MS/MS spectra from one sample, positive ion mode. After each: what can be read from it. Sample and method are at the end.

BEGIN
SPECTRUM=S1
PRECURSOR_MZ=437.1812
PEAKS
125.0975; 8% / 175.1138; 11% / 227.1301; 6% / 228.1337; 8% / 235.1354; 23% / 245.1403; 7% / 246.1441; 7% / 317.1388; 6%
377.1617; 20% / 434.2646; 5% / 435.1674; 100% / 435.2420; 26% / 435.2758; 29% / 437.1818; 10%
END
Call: Likely formula C20H30O9 ([M+Na]+, ion C20H30NaO9+). Some main peaks are unassigned, so the spectrum may be mixed. It comes off at 4.8 min.

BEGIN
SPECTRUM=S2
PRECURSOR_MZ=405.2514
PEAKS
95.0869; 40% (C7H11+) / 109.1014; 52% (C8H13+) / 125.0981; 78% (C8H13O+) / 155.1096; 46% / 163.1145; 39% / 189.1143; 42% (C9H17O4+) / 193.1266; 91% / 211.1372; 53%
227.1311; 56% / 229.1464; 49% (C12H21O4+) / 291.1592; 41% (C17H23O4+) / 293.2128; 69% (C18H29O3+) / 403.1846; 46% / 403.2134; 100%
END
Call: Composition C20H37O8+; not identified further. A better scan would help confirm this. It comes off at 4.7 min.

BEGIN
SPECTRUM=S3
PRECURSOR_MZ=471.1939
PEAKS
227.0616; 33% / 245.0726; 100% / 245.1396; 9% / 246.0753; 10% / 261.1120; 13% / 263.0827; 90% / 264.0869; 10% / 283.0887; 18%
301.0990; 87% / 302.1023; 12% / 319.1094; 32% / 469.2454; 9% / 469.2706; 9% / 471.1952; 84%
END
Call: Candidate ion formulas, none certain: C28H27N2O5+ 0.16; C25H31N2O5S+ 0.12. It comes off at 4.8 min.

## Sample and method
Source: Homo sapiens
Instrument: impact
Run details: method: C18 reverse phase, positive ESI, Bruker Maxis Impact; extract: methanol-water (1:1); material: feces; clinical group: healthy
Study: SEED Grants - - Fecal
